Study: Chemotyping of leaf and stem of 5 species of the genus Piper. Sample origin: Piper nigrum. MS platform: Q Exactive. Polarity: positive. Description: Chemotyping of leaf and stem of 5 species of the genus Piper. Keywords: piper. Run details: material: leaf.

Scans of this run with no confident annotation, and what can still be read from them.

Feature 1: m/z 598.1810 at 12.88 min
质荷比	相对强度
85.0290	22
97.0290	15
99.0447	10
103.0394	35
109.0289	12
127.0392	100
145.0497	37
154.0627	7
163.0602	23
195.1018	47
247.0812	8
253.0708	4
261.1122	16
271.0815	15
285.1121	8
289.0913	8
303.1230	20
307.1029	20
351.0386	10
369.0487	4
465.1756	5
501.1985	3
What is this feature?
Low-mass fragments fit 163.0602 C6H11O5+, 145.0497 C6H9O4+, 127.0392 C6H7O3+, 109.0289 C6H5O2+, 103.0394 C4H7O3+, 99.0447 C5H7O2+, 97.0290 C5H5O2+, 85.0290 C4H5O2+. Commonly read as 163.0602 (hexose oxonium), though other structures fit. Ranked ion formulas (unconfirmed): C30H29N3NaO9+ 0.10. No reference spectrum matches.

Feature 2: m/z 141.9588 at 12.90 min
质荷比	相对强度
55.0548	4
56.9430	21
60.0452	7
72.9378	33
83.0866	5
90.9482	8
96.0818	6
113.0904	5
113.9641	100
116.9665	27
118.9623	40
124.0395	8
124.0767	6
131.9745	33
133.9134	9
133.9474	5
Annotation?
Likely inorganic or metal-containing ion. Confidence 0.80.

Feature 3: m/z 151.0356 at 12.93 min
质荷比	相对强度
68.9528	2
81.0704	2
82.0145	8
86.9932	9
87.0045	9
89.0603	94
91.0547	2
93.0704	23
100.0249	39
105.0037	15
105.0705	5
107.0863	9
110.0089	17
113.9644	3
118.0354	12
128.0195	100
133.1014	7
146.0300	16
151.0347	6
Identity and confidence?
Likely magnesium adduct ion: MgC5H7N2O2+. Confidence 0.60.

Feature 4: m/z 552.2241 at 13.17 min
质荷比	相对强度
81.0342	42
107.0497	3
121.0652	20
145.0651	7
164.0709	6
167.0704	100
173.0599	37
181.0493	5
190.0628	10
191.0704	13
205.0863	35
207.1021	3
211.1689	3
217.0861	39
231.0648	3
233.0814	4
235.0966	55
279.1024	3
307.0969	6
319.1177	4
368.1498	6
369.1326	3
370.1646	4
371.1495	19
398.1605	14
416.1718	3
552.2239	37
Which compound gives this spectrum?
Tentative composition C30H34NO9+. Confidence 0.67.
Peaks: 81.0342 C5H5O+ | 121.0652 C8H9O+ | 145.0651 C10H9O+ | 164.0709 C9H10NO2+ | 167.0704 C9H11O3+ | 173.0599 C11H9O2+ | 181.0493 C9H9O4+ | 191.0704 C11H11O3+ | 205.0863 C12H13O3+ | 217.0861 C13H13O3+ | 233.0814 C13H13O4+ | 235.0966 C13H15O4+ | 307.0969 C19H15O4+ | 368.1498 C21H22NO5+ | 371.1495 C21H23O6+ | 398.1605 C22H24NO6+ | 552.2239 C30H34NO9+ (precursor)

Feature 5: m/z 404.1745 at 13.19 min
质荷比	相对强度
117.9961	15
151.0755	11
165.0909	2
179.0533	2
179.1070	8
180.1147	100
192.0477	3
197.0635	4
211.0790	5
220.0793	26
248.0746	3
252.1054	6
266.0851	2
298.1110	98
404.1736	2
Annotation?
Ranked ion formulas (unconfirmed): C18H30NO7S+ 0.83. Assuming C18H30NO7S+: assigned ions: 298.1110 C14H20NO4S+, 252.1054 C13H18NO2S+, 220.0793 C12H14NOS+, 211.0790 C11H15O2S+, 179.1070 C11H15O2+, 151.0755 C9H11O2+. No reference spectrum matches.

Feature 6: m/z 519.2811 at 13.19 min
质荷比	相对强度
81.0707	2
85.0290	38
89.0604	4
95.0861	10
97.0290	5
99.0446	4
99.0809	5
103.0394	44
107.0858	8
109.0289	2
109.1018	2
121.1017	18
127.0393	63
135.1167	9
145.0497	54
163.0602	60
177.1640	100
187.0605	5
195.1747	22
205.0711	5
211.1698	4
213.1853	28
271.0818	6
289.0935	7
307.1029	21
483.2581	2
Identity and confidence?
C25H43O11+; most likely C25H42O11 as [M+H]+. No structure assigned. Confidence 0.77.
Peaks: 85.0290 C4H5O2+ | 89.0604 C4H9O2+ | 95.0861 C7H11+ | 97.0290 C5H5O2+ | 99.0809 C6H11O+ | 103.0394 C4H7O3+ | 107.0858 C8H11+ | 121.1017 C9H13+ | 127.0393 C6H7O3+ | 135.1167 C10H15+ | 145.0497 C6H9O4+ | 163.0602 C6H11O5+ | 177.1640 C13H21+ | 187.0605 C8H11O5+ | 195.1747 C13H23O+ | 205.0711 C8H13O6+ | 213.1853 C13H25O2+ | 271.0818 C12H15O7+ | 307.1029 C12H19O9+

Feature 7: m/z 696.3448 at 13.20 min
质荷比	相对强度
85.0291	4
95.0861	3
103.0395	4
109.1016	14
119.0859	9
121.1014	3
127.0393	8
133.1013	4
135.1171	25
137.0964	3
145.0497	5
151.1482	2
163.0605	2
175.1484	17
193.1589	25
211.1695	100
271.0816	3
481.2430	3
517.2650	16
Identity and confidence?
C31H54NO16+; most likely C31H50O16 as [M+NH4]+. No structure assigned. Confidence 0.81.
Peaks: 109.1016 C8H13+ | 119.0859 C9H11+ | 127.0393 C6H7O3+ | 133.1013 C10H13+ | 135.1171 C10H15+ | 145.0497 C6H9O4+ | 175.1484 C13H19+ | 193.1589 C13H21O+ | 211.1695 C13H23O2+ | 517.2650 C25H41O11+

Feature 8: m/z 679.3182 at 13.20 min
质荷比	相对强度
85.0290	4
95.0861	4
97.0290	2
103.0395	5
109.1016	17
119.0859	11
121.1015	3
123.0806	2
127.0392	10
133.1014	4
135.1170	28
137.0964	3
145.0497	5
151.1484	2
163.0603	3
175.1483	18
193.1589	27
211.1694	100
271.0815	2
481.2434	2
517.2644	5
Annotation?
C31H51O16+; most likely C31H50O16 as [M+H]+. No structure assigned. Confidence 0.87.
Peaks: 103.0395 C4H7O3+ | 109.1016 C8H13+ | 119.0859 C9H11+ | 127.0392 C6H7O3+ | 133.1014 C10H13+ | 135.1170 C10H15+ | 145.0497 C6H9O4+ | 175.1483 C13H19+ | 193.1589 C13H21O+ | 211.1694 C13H23O2+ | 517.2644 C25H41O11+

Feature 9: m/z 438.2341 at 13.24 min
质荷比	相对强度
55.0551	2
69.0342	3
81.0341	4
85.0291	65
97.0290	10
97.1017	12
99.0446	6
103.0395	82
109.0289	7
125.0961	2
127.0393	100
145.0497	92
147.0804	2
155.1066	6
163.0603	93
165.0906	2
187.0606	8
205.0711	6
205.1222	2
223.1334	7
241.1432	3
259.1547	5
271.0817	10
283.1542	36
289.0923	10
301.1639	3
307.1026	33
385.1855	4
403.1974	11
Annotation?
Tentative composition C19H36NO10+. Confidence 0.59.
Peaks: 81.0341 C5H5O+ | 85.0291 C4H5O2+ | 97.0290 C5H5O2+ | 97.1017 C7H13+ | 99.0446 C5H7O2+ | 103.0395 C4H7O3+ | 109.0289 C6H5O2+ | 127.0393 C6H7O3+ | 145.0497 C6H9O4+ | 155.1066 C9H15O2+ | 163.0603 C6H11O5+ | 187.0606 C8H11O5+ | 205.0711 C8H13O6+ | 223.1334 C13H19O3+ | 259.1547 C13H23O5+ | 307.1026 C12H19O9+ | 385.1855 C19H29O8+ (2 H2O + NH3 lost) | 403.1974 C19H31O9+ (H2O + NH3 lost)

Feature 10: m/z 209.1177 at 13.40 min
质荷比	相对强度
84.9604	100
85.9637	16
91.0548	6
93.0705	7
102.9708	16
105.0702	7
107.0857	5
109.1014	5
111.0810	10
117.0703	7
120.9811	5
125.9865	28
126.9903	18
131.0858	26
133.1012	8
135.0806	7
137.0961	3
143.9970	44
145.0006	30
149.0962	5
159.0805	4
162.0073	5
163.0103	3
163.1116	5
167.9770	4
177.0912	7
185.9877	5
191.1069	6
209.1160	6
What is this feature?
Tentative composition C12H17O3+. Some main peaks are unassigned, so the spectrum may be mixed.

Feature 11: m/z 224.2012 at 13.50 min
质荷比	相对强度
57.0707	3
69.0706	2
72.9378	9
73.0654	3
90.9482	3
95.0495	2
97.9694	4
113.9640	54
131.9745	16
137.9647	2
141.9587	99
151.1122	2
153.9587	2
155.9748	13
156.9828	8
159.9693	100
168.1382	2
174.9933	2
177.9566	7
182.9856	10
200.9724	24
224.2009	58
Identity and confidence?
Likely inorganic or metal-containing ion. Confidence 0.80.

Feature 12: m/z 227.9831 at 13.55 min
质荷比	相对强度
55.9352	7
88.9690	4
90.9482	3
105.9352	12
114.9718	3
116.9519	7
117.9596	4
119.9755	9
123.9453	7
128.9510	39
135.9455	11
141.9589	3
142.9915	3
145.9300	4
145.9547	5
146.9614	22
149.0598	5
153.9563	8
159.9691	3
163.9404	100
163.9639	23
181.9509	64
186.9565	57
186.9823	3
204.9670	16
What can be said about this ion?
Likely inorganic or metal-containing ion. Confidence 0.80.

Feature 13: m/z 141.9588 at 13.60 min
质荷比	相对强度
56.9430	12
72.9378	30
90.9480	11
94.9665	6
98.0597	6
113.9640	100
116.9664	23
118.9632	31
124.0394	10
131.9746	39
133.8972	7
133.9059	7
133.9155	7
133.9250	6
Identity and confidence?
Likely inorganic or metal-containing ion. Confidence 0.80.

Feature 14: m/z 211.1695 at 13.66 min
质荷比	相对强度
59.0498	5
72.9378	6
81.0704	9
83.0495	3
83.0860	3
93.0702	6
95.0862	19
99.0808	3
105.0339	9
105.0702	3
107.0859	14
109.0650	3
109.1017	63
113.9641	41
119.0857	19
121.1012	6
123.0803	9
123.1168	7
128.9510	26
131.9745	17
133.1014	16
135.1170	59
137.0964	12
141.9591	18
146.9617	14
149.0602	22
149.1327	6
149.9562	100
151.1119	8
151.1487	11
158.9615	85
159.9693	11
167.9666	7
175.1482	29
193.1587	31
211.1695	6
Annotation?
C13H23O2+; most likely C13H22O2 as [M+H]+. No structure assigned. Some main peaks are unassigned, so the spectrum may be mixed.

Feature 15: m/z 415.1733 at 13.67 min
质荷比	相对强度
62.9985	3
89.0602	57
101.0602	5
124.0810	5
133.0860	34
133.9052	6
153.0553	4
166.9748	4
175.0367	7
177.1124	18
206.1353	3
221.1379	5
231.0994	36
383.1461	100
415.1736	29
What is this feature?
Tentative composition C21H28NaO7+. Confidence 0.61.
Peaks: 89.0602 C4H9O2+ | 101.0602 C5H9O2+ | 133.0860 C6H13O3+ | 153.0553 C8H9O3+ | 175.0367 C8H8NaO3+ | 177.1124 C8H17O4+ | 221.1379 C10H21O5+ | 231.0994 C12H16NaO3+ | 415.1736 C21H28NaO7+ (precursor)

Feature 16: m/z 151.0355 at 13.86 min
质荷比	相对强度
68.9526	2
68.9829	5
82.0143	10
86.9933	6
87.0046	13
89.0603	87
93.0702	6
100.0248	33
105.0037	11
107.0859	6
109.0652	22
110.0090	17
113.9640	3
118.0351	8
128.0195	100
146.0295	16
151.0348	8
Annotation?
Likely magnesium adduct ion: MgC5H7N2O2+. Confidence 0.60.
